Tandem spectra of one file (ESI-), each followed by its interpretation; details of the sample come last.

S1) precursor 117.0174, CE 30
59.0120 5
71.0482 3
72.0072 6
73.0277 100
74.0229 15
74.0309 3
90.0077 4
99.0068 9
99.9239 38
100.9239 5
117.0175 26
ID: Reads as inorganic or metal-containing ion. A better scan would help confirm this. The spectrum may be mixed. RT 8.7 min.

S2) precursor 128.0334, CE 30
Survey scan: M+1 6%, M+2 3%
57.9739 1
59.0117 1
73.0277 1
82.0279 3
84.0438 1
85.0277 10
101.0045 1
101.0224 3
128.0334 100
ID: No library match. No confident formula. Losses from the precursor: HCN to 101.0224, HNCO to 85.0277, CH2O2 to 82.0279. RT 8.8 min.

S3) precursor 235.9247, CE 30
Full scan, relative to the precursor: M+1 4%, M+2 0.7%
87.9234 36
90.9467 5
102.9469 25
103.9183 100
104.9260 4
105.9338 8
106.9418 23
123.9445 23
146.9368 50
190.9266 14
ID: Reads as inorganic or metal-containing ion. RT 8.8 min.

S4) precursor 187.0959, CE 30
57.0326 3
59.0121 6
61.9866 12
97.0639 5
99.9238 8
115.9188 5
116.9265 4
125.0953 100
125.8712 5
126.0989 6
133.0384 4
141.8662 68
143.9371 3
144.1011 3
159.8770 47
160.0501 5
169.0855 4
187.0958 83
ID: Best ion formula, uncertain: C9H15O4-. A better scan would help confirm this. The spectrum may be mixed. RT 8.8 min.

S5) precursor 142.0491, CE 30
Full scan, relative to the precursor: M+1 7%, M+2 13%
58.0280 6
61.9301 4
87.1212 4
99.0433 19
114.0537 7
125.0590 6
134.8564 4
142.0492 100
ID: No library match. No confident formula. Losses from the precursor: CO to 114.0537, HNCO to 99.0433. RT 8.8 min.

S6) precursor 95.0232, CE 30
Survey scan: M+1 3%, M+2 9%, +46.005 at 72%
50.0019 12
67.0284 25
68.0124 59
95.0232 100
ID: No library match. No confident formula. Losses from the precursor: HCN to 68.0124, CO to 67.0284, CH3NO to 50.0019. RT 8.8 min.

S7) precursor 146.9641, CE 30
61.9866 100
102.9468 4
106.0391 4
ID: Reads as inorganic or metal-containing ion. A better scan would help confirm this. The spectrum may be mixed. RT 8.8 min.

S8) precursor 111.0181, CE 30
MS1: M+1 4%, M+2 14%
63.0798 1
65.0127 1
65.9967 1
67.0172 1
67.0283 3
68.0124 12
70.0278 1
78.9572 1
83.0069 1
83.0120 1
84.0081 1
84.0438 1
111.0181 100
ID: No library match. No confident formula. Losses from the precursor: HNCO to 68.0124, CO2 to 67.0283. RT 8.8 min.

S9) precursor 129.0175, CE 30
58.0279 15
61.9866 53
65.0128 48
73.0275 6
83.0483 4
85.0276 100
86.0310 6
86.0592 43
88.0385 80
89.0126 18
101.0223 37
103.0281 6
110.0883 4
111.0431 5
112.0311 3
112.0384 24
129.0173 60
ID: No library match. No confident formula. Losses from the precursor: CO to 101.0223, CO2 to 85.0276. The spectrum may be mixed. RT 8.8 min.

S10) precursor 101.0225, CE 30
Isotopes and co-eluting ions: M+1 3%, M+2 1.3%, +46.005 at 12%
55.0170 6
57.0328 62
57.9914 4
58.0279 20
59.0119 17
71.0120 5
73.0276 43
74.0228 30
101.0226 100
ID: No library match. No confident formula. Losses from the precursor: CO to 73.0276, C2H2O to 59.0119, CO2 to 57.0328. RT 8.7 min.

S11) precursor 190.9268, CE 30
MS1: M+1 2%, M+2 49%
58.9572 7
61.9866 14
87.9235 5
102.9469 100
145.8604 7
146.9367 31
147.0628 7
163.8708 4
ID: Reads as inorganic or metal-containing ion. RT 8.8 min.

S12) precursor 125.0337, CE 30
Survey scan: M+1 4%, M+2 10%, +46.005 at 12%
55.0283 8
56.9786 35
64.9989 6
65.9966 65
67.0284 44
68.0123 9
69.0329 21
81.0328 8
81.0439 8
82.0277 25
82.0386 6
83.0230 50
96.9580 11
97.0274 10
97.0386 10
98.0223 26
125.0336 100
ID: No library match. No confident formula. Losses from the precursor: HCN to 98.0223, CO to 97.0386, C2H2O to 83.0230, HNCO to 82.0277. RT 8.8 min.

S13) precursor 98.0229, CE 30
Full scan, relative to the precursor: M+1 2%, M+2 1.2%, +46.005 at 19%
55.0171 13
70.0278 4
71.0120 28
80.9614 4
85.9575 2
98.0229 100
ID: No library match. No confident formula. Losses from the precursor: HCN to 71.0120, CO to 70.0278, HNCO to 55.0171. RT 8.8 min.

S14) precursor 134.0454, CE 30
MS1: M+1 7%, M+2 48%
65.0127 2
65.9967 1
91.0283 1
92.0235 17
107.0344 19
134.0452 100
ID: Best ion formula, uncertain: C4H8NO4-. May be an in-source fragment. RT 8.7 min.

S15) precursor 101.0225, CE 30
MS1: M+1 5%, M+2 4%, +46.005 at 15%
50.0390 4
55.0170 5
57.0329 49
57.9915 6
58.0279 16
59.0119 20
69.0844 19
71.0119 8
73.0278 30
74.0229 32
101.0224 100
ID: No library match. No confident formula. Losses from the precursor: CO to 73.0278, CH2O to 71.0119, C2H2O to 59.0119, CO2 to 57.0329. RT 8.8 min.

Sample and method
Organism or sample type: Homo sapiens
Study design: Human colorectal cancer RKO cells stably expressing negative control or SIRT3-targeting shRNA were compared by untargeted metabolomics. Cells were treated with nicotinamide and deprived of pyruvate for 72 h to study how SIRT3 affects cell metabolism.
Strain: RKO
Time: 72 h pyruvate deprivation
Material: colorectal cancer cells
Genotype: wild type (negative control shRNA)
Treatment: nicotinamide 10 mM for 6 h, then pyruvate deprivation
Method: negative mode, HSS T3 reversed phase
Title: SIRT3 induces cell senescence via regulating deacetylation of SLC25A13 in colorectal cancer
